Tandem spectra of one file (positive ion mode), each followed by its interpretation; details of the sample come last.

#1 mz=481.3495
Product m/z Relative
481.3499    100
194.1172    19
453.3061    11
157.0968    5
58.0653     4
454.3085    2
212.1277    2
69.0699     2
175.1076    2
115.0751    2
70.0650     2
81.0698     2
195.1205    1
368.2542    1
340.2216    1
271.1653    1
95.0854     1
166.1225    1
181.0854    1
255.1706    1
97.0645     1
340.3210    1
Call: Low-mass fragments fit 166.1225 C10H16NO+, 157.0968 C7H13N2O2+, 115.0751 C6H11O2+, 97.0645 C6H9O+, 95.0854 C7H11+, 81.0698 C6H9+, 70.0650 C4H8N+, 69.0699 C5H9+, 58.0653 C3H8N+. No confident formula. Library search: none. Retention time: 514 s.

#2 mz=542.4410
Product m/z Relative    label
507.4034    100         C31H55O5+ (H2O + NH3 lost)
313.2730    94          C19H37O3+
269.1742    90          C15H25O4+
81.0698     65          C6H9+
159.1165    59          C12H15+
149.1323    42          C11H17+
67.0542     40          C5H7+
95.0854     38          C7H11+
93.0698     35          C7H9+
135.1167    33          C10H15+
83.0854     30          C6H11+
69.0698     27          C5H9+
57.0701     27          C4H9+
121.1011    26          C9H13+
131.0854    25          C10H11+
71.0854     24          C5H11+
117.0696    23          C9H9+
109.1009    22          C8H13+
107.0853    20          C8H11+
508.4058    19
177.1270    18          C12H17O+
195.1381    16          C12H19O2+
Call: Ion formula probably C31H60NO6+. Retention time: 568 s.

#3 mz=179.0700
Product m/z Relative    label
179.0697    100         C10H11O3+ (precursor)
137.0820    90
161.0595    35          C10H9O2+ (H2O lost)
133.0647    29          C9H9O+ (CH2O2 lost)
119.0489    28          C8H7O+ (C2H4O2 lost)
95.0490     27          C6H7O+ (C4H4O2 lost)
105.0698    21          C8H9+ (C2H2O3 lost)
135.0437    18          C8H7O2+ (C2H4O lost)
95.0602     15
97.0394     12
138.0660    12
137.0601    11          C8H9O2+ (C2H2O lost)
138.1019    10
57.0337     9           C3H5O+
96.0557     8
151.0754    8           C9H11O2+ (CO lost)
91.0538     8           C7H7+ (C3H4O3 lost)
56.0134     8
107.0492    8           C7H7O+ (C3H4O2 lost)
120.0443    7
58.0654     6
136.0871    6
Call: Ion C10H11O3+, likely [M+H]+ of C10H10O3; structure open. (p = 0.79). Retention time: 628 s.

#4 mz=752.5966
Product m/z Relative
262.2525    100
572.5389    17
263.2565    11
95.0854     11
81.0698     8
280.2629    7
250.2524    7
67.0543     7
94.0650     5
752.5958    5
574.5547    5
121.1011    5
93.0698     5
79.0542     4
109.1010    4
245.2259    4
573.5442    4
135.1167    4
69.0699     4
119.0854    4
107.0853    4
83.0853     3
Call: Ranked ion formulas (unconfirmed): C51H78NO3+ 0.78. Under C51H78NO3+: main product ions: 572.5389 C38H70NO2+, 280.2629 C18H34NO+, 262.2525 C18H32N+, 250.2524 C17H32N+, 245.2259 C18H29+, 121.1011 C9H13+, 109.1010 C8H13+, 95.0854 C7H11+, 94.0650 C6H8N+, 93.0698 C7H9+, 81.0698 C6H9+, 79.0542 C6H7+, 67.0543 C5H7+. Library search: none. Retention time: 630 s.

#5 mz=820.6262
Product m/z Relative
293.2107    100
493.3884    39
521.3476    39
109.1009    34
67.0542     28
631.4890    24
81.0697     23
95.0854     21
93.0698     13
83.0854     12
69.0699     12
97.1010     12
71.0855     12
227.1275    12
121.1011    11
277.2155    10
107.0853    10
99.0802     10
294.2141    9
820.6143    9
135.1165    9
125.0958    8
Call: Low-mass fragments fit 135.1165 C10H15+, 125.0958 C8H13O+, 121.1011 C9H13+, 109.1009 C8H13+, 107.0853 C8H11+, 99.0802 C6H11O+, 97.1010 C7H13+, 95.0854 C7H11+, 93.0698 C7H9+, 83.0854 C6H11+, 81.0697 C6H9+, 71.0855 C5H11+, 69.0699 C5H9+, 67.0542 C5H7+. No confident formula. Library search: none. Retention time: 632 s.

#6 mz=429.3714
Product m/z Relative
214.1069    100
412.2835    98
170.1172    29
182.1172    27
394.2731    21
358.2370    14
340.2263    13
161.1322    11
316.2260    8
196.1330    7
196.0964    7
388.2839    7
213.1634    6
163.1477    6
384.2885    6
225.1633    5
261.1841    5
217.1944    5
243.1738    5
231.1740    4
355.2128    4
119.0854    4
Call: Ion formula C29H49O2+; adduct and structure open. This scan alone may not settle the call. Much of the strong signal is not assigned to this ion. Retention time: 637 s.

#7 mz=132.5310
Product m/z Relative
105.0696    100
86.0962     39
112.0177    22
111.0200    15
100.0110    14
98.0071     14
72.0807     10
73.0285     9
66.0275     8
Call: No confident formula. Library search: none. Retention time: 693 s.

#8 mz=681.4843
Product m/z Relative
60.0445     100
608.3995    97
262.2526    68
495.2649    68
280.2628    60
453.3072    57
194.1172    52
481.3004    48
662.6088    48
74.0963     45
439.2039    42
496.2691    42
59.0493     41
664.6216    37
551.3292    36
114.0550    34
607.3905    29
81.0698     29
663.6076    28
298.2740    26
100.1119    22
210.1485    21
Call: Low-mass fragments fit 114.0550 C5H8NO2+, 100.1119 C6H14N+, 81.0698 C6H9+, 74.0963 C4H12N+, 60.0445 C2H6NO+, 59.0493 C3H7O+. No confident formula. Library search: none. Retention time: 704 s.

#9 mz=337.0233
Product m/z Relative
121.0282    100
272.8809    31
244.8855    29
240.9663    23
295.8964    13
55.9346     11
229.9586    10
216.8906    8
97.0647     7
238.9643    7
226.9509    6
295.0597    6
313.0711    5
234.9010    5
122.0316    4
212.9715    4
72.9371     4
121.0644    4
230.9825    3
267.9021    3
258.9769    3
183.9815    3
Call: Reads as inorganic or metal-containing ion. (p = 0.80). Retention time: 750 s.

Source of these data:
Organism or sample type: Alternaria
MS platform: Q Exactive
Study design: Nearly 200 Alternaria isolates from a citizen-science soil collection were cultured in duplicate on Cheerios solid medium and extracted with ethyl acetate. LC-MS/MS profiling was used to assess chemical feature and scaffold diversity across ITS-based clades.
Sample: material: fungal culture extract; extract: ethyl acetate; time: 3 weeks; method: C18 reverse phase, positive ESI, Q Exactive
Data set: Chemical and Genetic Fungal Diversity
